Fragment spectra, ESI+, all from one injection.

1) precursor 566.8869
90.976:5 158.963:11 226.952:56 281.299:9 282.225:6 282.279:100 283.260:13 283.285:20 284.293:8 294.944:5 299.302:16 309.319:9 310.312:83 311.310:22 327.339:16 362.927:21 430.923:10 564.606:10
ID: Likely inorganic or metal-containing ion. This scan alone may not settle the call. Retention time: 9.9 min.

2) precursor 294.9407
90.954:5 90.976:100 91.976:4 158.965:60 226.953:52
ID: Reads as salt cluster ion (C4O4F6Na3+). Retention time: 9.9 min.

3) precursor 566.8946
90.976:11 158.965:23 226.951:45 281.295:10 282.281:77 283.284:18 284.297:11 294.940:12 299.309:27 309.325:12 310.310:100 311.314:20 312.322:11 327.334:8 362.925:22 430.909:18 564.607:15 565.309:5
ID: Likely inorganic or metal-containing ion. This scan alone may not settle the call. Retention time: 9.9 min.

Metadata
Source: Homo sapiens
Acquired on: impact
Time: day 6
Clinical group: healthy
Method: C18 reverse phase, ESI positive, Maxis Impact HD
Material: feces
Extract: ethanol-water (9:1)
Dataset: Malawi Legume Study
Keywords: Stool, metabolomics
